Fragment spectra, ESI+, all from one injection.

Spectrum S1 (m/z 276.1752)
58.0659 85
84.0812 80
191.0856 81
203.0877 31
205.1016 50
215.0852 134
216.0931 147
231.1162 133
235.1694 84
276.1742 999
Likely cyclobenzaprine, CN(C)CCC=C1c2ccccc2C=Cc2ccccc21 or a close isomer (C20H21N, [M+H]+). Retention 7.4 min.
Candidates for C20H21N [M+H]+, with the chance of each: cyclobenzaprine, CN(C)CCC=C1c2ccccc2C=Cc2ccccc21 (37%); none of these (63%)
Annotated peaks: 276.1742: C20H22N+ (precursor); 231.1162: C18H15+ (loss of C2H7N); 216.0931: C17H12+•; 205.1016: C16H13+ (loss of C4H9N); 191.0856: C15H11+ (loss of C5H11N); 84.0812: C5H10N+ (loss of C15H12); 58.0659: C3H8N+

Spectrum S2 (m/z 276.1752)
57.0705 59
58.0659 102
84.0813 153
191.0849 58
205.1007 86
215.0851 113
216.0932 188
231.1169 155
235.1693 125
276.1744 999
Likely cyclobenzaprine, CN(C)CCC=C1c2ccccc2C=Cc2ccccc21 or a close isomer (C20H21N, [M+H]+). Class: Dibenzocycloheptenes. Retention 8.0 min.
Candidates for C20H21N [M+H]+, with the chance of each: cyclobenzaprine, CN(C)CCC=C1c2ccccc2C=Cc2ccccc21 (36%); none of these (64%)
Annotated peaks: 276.1744: C20H22N+ (precursor); 231.1169: C18H15+ (loss of C2H7N); 216.0932: C17H12+•; 205.1007: C16H13+ (loss of C4H9N); 191.0849: C15H11+ (loss of C5H11N); 84.0813: C5H10N+ (loss of C15H12); 58.0659: C3H8N+; 57.0705: C4H9+

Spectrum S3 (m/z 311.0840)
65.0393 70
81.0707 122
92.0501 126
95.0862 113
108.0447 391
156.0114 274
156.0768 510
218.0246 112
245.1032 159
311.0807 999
Likely Sulfadimethoxine, COc1cc(NS(=O)(=O)c2ccc(N)cc2)nc(OC)n1 (C12H14N4O4S, [M+H]+). Class: Benzene and substituted derivatives. Retention 4.8 min.
Candidates for C12H14N4O4S [M+H]+, with the chance of each: Sulfadimethoxine, COc1cc(NS(=O)(=O)c2ccc(N)cc2)nc(OC)n1 (75%); sulphamoprine, COc1cc(OC)nc(NS(=O)(=O)c2ccc(N)cc2)n1 (9%); Sulfadoxine, COc1ncnc(NS(=O)(=O)c2ccc(N)cc2)c1OC (5%); none of these (11%)
Annotated peaks: 311.0807: C12H15N4O4S+ (precursor); 245.1032: C12H13N4O2+ (loss of H2O2S); 218.0246: C6H8N3O4S+ from *S(=O)(=O)Nc1cc(OC)nc(OC)n1; 156.0768: C6H10N3O2+ from *Nc1cc(OC)nc(OC)n1; 156.0114: C6H6NO2S+ from *S(=O)(=O)c1ccc(N)cc1; 108.0447: C6H6NO+; 95.0862: C7H11+; 92.0501: C6H6N+ from *c1ccc(N)cc1; 81.0707: C6H9+; 65.0393: C5H5+

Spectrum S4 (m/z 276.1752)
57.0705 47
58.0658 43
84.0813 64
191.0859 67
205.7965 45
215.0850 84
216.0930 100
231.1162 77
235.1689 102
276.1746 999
The ion is C20H22N+. Class: Dibenzocycloheptenes. Retention 8.3 min.
Annotated peaks: 276.1746: C20H22N+ (precursor); 231.1162: C18H15+ (loss of C2H7N); 216.0930: C17H12+•; 191.0859: C15H11+ (loss of C5H11N); 84.0813: C5H10N+ (loss of C15H12); 58.0658: C3H8N+; 57.0705: C4H9+

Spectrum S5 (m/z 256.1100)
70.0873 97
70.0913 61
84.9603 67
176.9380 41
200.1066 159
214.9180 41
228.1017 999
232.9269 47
Ranked ion formulas (unconfirmed): C14H14N3O2+ (score 0.29, explains 43%). Retention 5.5 min.

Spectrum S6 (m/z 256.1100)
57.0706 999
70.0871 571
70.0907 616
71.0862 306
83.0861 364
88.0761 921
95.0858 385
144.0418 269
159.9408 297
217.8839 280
Ion formula probably C13H19ClNO2+. This scan alone may not settle the call. Retention 7.8 min.
Annotated peaks: 95.0858: C7H11+ (loss of C6H8ClNO2); 88.0761: C4H10NO+ (loss of C9H9ClO); 83.0861: C6H11+ (loss of C7H8ClNO2); 71.0862: C5H11+ (loss of C8H8ClNO2); 57.0706: C4H9+ (loss of C9H10ClNO2)

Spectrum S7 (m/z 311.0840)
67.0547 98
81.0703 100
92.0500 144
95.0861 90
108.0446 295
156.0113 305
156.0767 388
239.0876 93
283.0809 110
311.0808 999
[M+H]+ of C12H14N4O4S; a weak lead is Sulfadimethoxine, COc1cc(NS(=O)(=O)c2ccc(N)cc2)nc(OC)n1 or something close to it. Retention 8.1 min.
Candidates for C12H14N4O4S [M+H]+, with the chance of each: Sulfadimethoxine, COc1cc(NS(=O)(=O)c2ccc(N)cc2)nc(OC)n1 (43%); Sulfadoxine, COc1ncnc(NS(=O)(=O)c2ccc(N)cc2)c1OC (16%); sulphamoprine, COc1cc(OC)nc(NS(=O)(=O)c2ccc(N)cc2)n1 (7%); none of these (34%)
Annotated peaks: 311.0808: C12H15N4O4S+ (precursor); 156.0767: C6H10N3O2+ (loss of C6H5NO2S); 156.0113: C6H6NO2S+ (loss of C6H9N3O2); 108.0446: C6H6NO+; 95.0861: C7H11+; 92.0500: C6H6N+; 81.0703: C6H9+; 67.0547: C5H7+

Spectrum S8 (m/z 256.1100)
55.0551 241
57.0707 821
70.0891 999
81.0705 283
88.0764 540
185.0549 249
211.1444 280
Ion formula probably C13H19ClNO2+. This scan alone may not settle the call. Retention 7.8 min.
Annotated peaks: 88.0764: C4H10NO+ (loss of C9H9ClO); 81.0705: C6H9+ (loss of C7H10ClNO2); 57.0707: C4H9+ (loss of C9H10ClNO2); 55.0551: C4H7+

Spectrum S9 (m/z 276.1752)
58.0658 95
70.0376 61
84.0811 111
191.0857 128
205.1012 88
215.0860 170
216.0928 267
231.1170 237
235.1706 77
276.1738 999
Likely cyclobenzaprine, CN(C)CCC=C1c2ccccc2C=Cc2ccccc21 or a close isomer (C20H21N, [M+H]+). Retention 8.5 min.
Candidates for C20H21N [M+H]+, with the chance of each: cyclobenzaprine, CN(C)CCC=C1c2ccccc2C=Cc2ccccc21 (37%); none of these (63%)
Annotated peaks: 276.1738: C20H22N+ (precursor); 231.1170: C18H15+ (loss of C2H7N); 216.0928: C17H12+•; 205.1012: C16H13+ (loss of C4H9N); 191.0857: C15H11+ (loss of C5H11N); 84.0811: C5H10N+ (loss of C15H12); 58.0658: C3H8N+

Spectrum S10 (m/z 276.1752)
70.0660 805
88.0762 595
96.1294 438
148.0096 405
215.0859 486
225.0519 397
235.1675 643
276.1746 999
The ion is C20H22N+. This scan alone may not settle the call. Retention 5.3 min.

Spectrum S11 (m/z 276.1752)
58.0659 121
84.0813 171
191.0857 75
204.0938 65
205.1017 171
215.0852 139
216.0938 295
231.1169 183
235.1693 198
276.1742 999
Likely cyclobenzaprine, CN(C)CCC=C1c2ccccc2C=Cc2ccccc21 or a close isomer (C20H21N, [M+H]+). Class: Dibenzocycloheptenes. Retention 8.1 min.
Candidates for C20H21N [M+H]+, with the chance of each: cyclobenzaprine, CN(C)CCC=C1c2ccccc2C=Cc2ccccc21 (36%); none of these (64%)
Annotated peaks: 276.1742: C20H22N+ (precursor); 231.1169: C18H15+ (loss of C2H7N); 216.0938: C17H12+•; 205.1017: C16H13+ (loss of C4H9N); 204.0938: C16H12+•; 191.0857: C15H11+ (loss of C5H11N); 84.0813: C5H10N+ (loss of C15H12); 58.0659: C3H8N+

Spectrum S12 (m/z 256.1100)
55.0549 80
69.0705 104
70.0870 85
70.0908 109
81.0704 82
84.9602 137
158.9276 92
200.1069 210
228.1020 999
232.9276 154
Ranked ion formulas (unconfirmed): C14H14N3O2+ (score 0.15, explains 49%). By mass alone: 81.0704 C6H9+, 69.0705 C5H9+, 55.0549 C4H7+. Retention 5.5 min.

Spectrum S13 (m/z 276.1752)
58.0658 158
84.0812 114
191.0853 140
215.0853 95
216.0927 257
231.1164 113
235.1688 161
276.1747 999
Likely cyclobenzaprine, CN(C)CCC=C1c2ccccc2C=Cc2ccccc21 or a close isomer (C20H21N, [M+H]+). Retention 7.6 min.
Candidates for C20H21N [M+H]+, with the chance of each: cyclobenzaprine, CN(C)CCC=C1c2ccccc2C=Cc2ccccc21 (36%); none of these (64%)
Annotated peaks: 276.1747: C20H22N+ (precursor); 231.1164: C18H15+ (loss of C2H7N); 216.0927: C17H12+•; 191.0853: C15H11+ (loss of C5H11N); 84.0812: C5H10N+ (loss of C15H12); 58.0658: C3H8N+

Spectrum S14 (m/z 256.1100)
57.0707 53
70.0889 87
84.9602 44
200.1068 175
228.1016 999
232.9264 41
Ranked ion formulas (unconfirmed): C14H14N3O2+ (score 0.27, explains 59%). By mass alone: 57.0707 C4H9+. Retention 5.5 min.

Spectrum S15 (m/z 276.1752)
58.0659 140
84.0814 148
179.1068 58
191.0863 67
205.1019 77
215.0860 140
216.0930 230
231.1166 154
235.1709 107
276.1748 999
Likely cyclobenzaprine, CN(C)CCC=C1c2ccccc2C=Cc2ccccc21 or a close isomer (C20H21N, [M+H]+). Retention 7.6 min.
Candidates for C20H21N [M+H]+, with the chance of each: cyclobenzaprine, CN(C)CCC=C1c2ccccc2C=Cc2ccccc21 (36%); none of these (64%)
Annotated peaks: 276.1748: C20H22N+ (precursor); 231.1166: C18H15+ (loss of C2H7N); 216.0930: C17H12+•; 205.1019: C16H13+ (loss of C4H9N); 191.0863: C15H11+ (loss of C5H11N); 84.0814: C5H10N+ (loss of C15H12); 58.0659: C3H8N+

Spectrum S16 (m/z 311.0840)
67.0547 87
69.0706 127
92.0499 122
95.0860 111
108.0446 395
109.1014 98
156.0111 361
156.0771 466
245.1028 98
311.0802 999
[M+H]+ of C12H14N4O4S; a weak lead is Sulfadimethoxine, COc1cc(NS(=O)(=O)c2ccc(N)cc2)nc(OC)n1 or something close to it. Retention 5.0 min.
Candidates for C12H14N4O4S [M+H]+, with the chance of each: Sulfadimethoxine, COc1cc(NS(=O)(=O)c2ccc(N)cc2)nc(OC)n1 (18%); Sulfadoxine, COc1ncnc(NS(=O)(=O)c2ccc(N)cc2)c1OC (6%); none of these (76%)
Annotated peaks: 311.0802: C12H15N4O4S+ (precursor); 245.1028: C12H13N4O2+ (loss of H2O2S); 156.0771: C6H10N3O2+ (loss of C6H5NO2S); 156.0111: C6H6NO2S+ (loss of C6H9N3O2); 109.1014: C8H13+; 108.0446: C6H6NO+; 95.0860: C7H11+; 92.0499: C6H6N+; 69.0706: C5H9+; 67.0547: C5H7+

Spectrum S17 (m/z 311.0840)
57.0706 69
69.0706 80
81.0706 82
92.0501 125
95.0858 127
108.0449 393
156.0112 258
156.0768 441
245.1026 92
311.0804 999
[M+H]+ of C12H14N4O4S; a weak lead is Sulfadimethoxine, COc1cc(NS(=O)(=O)c2ccc(N)cc2)nc(OC)n1 or something close to it. Retention 5.1 min.
Candidates for C12H14N4O4S [M+H]+, with the chance of each: Sulfadimethoxine, COc1cc(NS(=O)(=O)c2ccc(N)cc2)nc(OC)n1 (18%); Sulfadoxine, COc1ncnc(NS(=O)(=O)c2ccc(N)cc2)c1OC (6%); none of these (76%)
Annotated peaks: 311.0804: C12H15N4O4S+ (precursor); 245.1026: C12H13N4O2+ (loss of H2O2S); 156.0768: C6H10N3O2+ (loss of C6H5NO2S); 156.0112: C6H6NO2S+ (loss of C6H9N3O2); 108.0449: C6H6NO+; 95.0858: C7H11+; 92.0501: C6H6N+; 81.0706: C6H9+; 69.0706: C5H9+; 57.0706: C4H9+

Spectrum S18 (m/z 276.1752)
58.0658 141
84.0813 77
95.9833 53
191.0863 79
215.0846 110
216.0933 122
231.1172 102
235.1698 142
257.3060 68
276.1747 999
The ion is C20H22N+. Retention 8.1 min.
Annotated peaks: 276.1747: C20H22N+ (precursor); 231.1172: C18H15+ (loss of C2H7N); 216.0933: C17H12+•; 191.0863: C15H11+ (loss of C5H11N); 84.0813: C5H10N+ (loss of C15H12); 58.0658: C3H8N+

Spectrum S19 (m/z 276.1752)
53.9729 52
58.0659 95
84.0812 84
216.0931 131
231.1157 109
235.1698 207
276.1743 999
The ion is C20H22N+. Retention 7.4 min.
Annotated peaks: 276.1743: C20H22N+ (precursor); 231.1157: C18H15+ (loss of C2H7N); 216.0931: C17H12+•; 84.0812: C5H10N+ (loss of C15H12); 58.0659: C3H8N+

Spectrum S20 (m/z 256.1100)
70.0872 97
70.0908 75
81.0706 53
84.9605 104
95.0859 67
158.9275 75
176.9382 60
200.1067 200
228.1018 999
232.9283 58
Ranked ion formulas (unconfirmed): C14H14N3O2+ (score 0.18, explains 49%). By mass alone: 95.0859 C7H11+, 81.0706 C6H9+. Retention 5.5 min.

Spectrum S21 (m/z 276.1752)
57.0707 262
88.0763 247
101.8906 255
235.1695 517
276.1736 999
The ion is C20H22N+. This scan alone may not settle the call. Retention 5.3 min.

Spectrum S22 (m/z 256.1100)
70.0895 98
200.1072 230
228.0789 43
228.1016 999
Ranked ion formulas (unconfirmed): C14H14N3O2+ (score 0.31, explains 64%). Retention 5.5 min.

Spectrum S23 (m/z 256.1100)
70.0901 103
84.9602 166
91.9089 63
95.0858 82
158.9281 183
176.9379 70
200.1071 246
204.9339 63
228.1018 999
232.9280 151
By mass alone: 95.0858 C7H11+. Retention 5.5 min.

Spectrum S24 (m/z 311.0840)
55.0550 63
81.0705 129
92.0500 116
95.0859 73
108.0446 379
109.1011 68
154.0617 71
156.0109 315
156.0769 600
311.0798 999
Likely Sulfadimethoxine, COc1cc(NS(=O)(=O)c2ccc(N)cc2)nc(OC)n1 or a close isomer (C12H14N4O4S, [M+H]+). Retention 4.8 min.
Candidates for C12H14N4O4S [M+H]+, with the chance of each: Sulfadimethoxine, COc1cc(NS(=O)(=O)c2ccc(N)cc2)nc(OC)n1 (36%); Sulfadoxine, COc1ncnc(NS(=O)(=O)c2ccc(N)cc2)c1OC (11%); sulphamoprine, COc1cc(OC)nc(NS(=O)(=O)c2ccc(N)cc2)n1 (4%); none of these (49%)
Annotated peaks: 311.0798: C12H15N4O4S+ (precursor); 156.0769: C6H10N3O2+ (loss of C6H5NO2S); 156.0109: C6H6NO2S+ (loss of C6H9N3O2); 154.0617: C6H8N3O2+ (loss of C6H7NO2S); 109.1011: C8H13+; 108.0446: C6H6NO+; 95.0859: C7H11+; 92.0500: C6H6N+; 81.0705: C6H9+; 55.0550: C4H7+

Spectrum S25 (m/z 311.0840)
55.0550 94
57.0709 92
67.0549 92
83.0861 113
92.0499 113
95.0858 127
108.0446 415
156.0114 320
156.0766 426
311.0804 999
[M+H]+ of C12H14N4O4S; a weak lead is Sulfadimethoxine, COc1cc(NS(=O)(=O)c2ccc(N)cc2)nc(OC)n1 or something close to it. Retention 4.9 min.
Candidates for C12H14N4O4S [M+H]+, with the chance of each: Sulfadimethoxine, COc1cc(NS(=O)(=O)c2ccc(N)cc2)nc(OC)n1 (19%); Sulfadoxine, COc1ncnc(NS(=O)(=O)c2ccc(N)cc2)c1OC (6%); none of these (75%)
Annotated peaks: 311.0804: C12H15N4O4S+ (precursor); 156.0766: C6H10N3O2+ (loss of C6H5NO2S); 156.0114: C6H6NO2S+ (loss of C6H9N3O2); 108.0446: C6H6NO+; 95.0858: C7H11+; 92.0499: C6H6N+; 83.0861: C6H11+; 67.0549: C5H7+; 57.0709: C4H9+; 55.0550: C4H7+

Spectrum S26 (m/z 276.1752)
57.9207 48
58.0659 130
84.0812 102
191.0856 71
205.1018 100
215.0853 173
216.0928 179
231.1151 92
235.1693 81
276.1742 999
Likely cyclobenzaprine, CN(C)CCC=C1c2ccccc2C=Cc2ccccc21 or a close isomer (C20H21N, [M+H]+). Retention 7.5 min.
Candidates for C20H21N [M+H]+, with the chance of each: cyclobenzaprine, CN(C)CCC=C1c2ccccc2C=Cc2ccccc21 (37%); none of these (63%)
Annotated peaks: 276.1742: C20H22N+ (precursor); 216.0928: C17H12+•; 205.1018: C16H13+ (loss of C4H9N); 191.0856: C15H11+ (loss of C5H11N); 84.0812: C5H10N+ (loss of C15H12); 58.0659: C3H8N+

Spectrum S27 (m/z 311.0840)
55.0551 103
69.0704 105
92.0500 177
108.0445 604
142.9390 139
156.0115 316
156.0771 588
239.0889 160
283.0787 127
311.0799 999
[M+H]+ of C12H14N4O4S; a weak lead is Sulfadimethoxine, COc1cc(NS(=O)(=O)c2ccc(N)cc2)nc(OC)n1 or something close to it. Retention 8.3 min.
Candidates for C12H14N4O4S [M+H]+, with the chance of each: Sulfadimethoxine, COc1cc(NS(=O)(=O)c2ccc(N)cc2)nc(OC)n1 (43%); Sulfadoxine, COc1ncnc(NS(=O)(=O)c2ccc(N)cc2)c1OC (16%); sulphamoprine, COc1cc(OC)nc(NS(=O)(=O)c2ccc(N)cc2)n1 (7%); none of these (34%)
Annotated peaks: 311.0799: C12H15N4O4S+ (precursor); 239.0889: C10H13N3O4+•; 156.0771: C6H10N3O2+ (loss of C6H5NO2S); 156.0115: C6H6NO2S+ (loss of C6H9N3O2); 108.0445: C6H6NO+; 92.0500: C6H6N+; 69.0704: C5H9+; 55.0551: C4H7+

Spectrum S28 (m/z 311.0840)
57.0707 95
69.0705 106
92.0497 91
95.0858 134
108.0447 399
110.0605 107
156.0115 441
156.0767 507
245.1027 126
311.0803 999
Likely Sulfadimethoxine, COc1cc(NS(=O)(=O)c2ccc(N)cc2)nc(OC)n1 (C12H14N4O4S, [M+H]+). Retention 4.8 min.
Candidates for C12H14N4O4S [M+H]+, with the chance of each: Sulfadimethoxine, COc1cc(NS(=O)(=O)c2ccc(N)cc2)nc(OC)n1 (74%); sulphamoprine, COc1cc(OC)nc(NS(=O)(=O)c2ccc(N)cc2)n1 (9%); Sulfadoxine, COc1ncnc(NS(=O)(=O)c2ccc(N)cc2)c1OC (5%); none of these (12%)
Annotated peaks: 311.0803: C12H15N4O4S+ (precursor); 245.1027: C12H13N4O2+ (loss of H2O2S); 156.0767: C6H10N3O2+ from *Nc1cc(OC)nc(OC)n1; 156.0115: C6H6NO2S+ from *S(=O)(=O)c1ccc(N)cc1; 110.0605: C6H8NO+; 108.0447: C6H6NO+; 95.0858: C7H11+; 92.0497: C6H6N+ from *c1ccc(N)cc1; 69.0705: C5H9+; 57.0707: C4H9+

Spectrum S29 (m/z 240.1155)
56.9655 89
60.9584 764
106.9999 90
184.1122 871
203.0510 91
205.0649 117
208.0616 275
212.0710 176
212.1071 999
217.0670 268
Ion formula probably C13H19ClNO+. This scan alone may not settle the call. Some main peaks are unassigned, so the spectrum may be mixed. Retention 5.5 min.

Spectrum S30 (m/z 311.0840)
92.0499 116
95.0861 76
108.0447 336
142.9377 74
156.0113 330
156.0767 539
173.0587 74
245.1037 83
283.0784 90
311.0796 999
Likely Sulfadimethoxine, COc1cc(NS(=O)(=O)c2ccc(N)cc2)nc(OC)n1 (C12H14N4O4S, [M+H]+). Class: Benzene and substituted derivatives. Retention 8.5 min.
Candidates for C12H14N4O4S [M+H]+, with the chance of each: Sulfadimethoxine, COc1cc(NS(=O)(=O)c2ccc(N)cc2)nc(OC)n1 (76%); sulphamoprine, COc1cc(OC)nc(NS(=O)(=O)c2ccc(N)cc2)n1 (9%); Sulfadoxine, COc1ncnc(NS(=O)(=O)c2ccc(N)cc2)c1OC (5%); none of these (10%)
Annotated peaks: 311.0796: C12H15N4O4S+ (precursor); 245.1037: C12H13N4O2+ (loss of H2O2S); 156.0767: C6H10N3O2+ from *Nc1cc(OC)nc(OC)n1; 156.0113: C6H6NO2S+ from *S(=O)(=O)c1ccc(N)cc1; 108.0447: C6H6NO+; 95.0861: C7H11+; 92.0499: C6H6N+ from *c1ccc(N)cc1

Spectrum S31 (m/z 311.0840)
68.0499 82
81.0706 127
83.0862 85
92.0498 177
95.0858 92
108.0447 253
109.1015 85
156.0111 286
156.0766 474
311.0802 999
Likely Sulfadimethoxine, COc1cc(NS(=O)(=O)c2ccc(N)cc2)nc(OC)n1 or a close isomer (C12H14N4O4S, [M+H]+). Retention 4.8 min.
Candidates for C12H14N4O4S [M+H]+, with the chance of each: Sulfadimethoxine, COc1cc(NS(=O)(=O)c2ccc(N)cc2)nc(OC)n1 (35%); Sulfadoxine, COc1ncnc(NS(=O)(=O)c2ccc(N)cc2)c1OC (11%); sulphamoprine, COc1cc(OC)nc(NS(=O)(=O)c2ccc(N)cc2)n1 (4%); none of these (50%)
Annotated peaks: 311.0802: C12H15N4O4S+ (precursor); 156.0766: C6H10N3O2+ (loss of C6H5NO2S); 156.0111: C6H6NO2S+ (loss of C6H9N3O2); 109.1015: C8H13+; 108.0447: C6H6NO+; 95.0858: C7H11+; 92.0498: C6H6N+; 83.0862: C6H11+; 81.0706: C6H9+; 68.0499: C4H6N+

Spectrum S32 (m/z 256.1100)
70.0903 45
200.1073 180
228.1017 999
Ranked ion formulas (unconfirmed): C14H14N3O2+ (score 0.13, explains 59%). Retention 5.5 min.

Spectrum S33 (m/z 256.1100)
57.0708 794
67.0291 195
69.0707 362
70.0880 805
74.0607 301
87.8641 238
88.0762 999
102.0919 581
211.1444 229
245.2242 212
Ion formula probably C13H19ClNO2+. This scan alone may not settle the call. Retention 7.7 min.
Annotated peaks: 102.0919: C5H12NO+ (loss of C8H7ClO); 88.0762: C4H10NO+ (loss of C9H9ClO); 74.0607: C3H8NO+ (loss of C10H11ClO); 69.0707: C5H9+ (loss of C8H10ClNO2); 57.0708: C4H9+ (loss of C9H10ClNO2)

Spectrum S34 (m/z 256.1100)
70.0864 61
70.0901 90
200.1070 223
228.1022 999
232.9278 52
Ranked ion formulas (unconfirmed): C14H14N3O2+ (score 0.17, explains 62%). Retention 5.5 min.

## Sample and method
Acquired on: Q Exactive Plus
Sample metadata: run type: standard; material: mix of six standards
Dataset: Swabbing Project Massive Documents data
Repository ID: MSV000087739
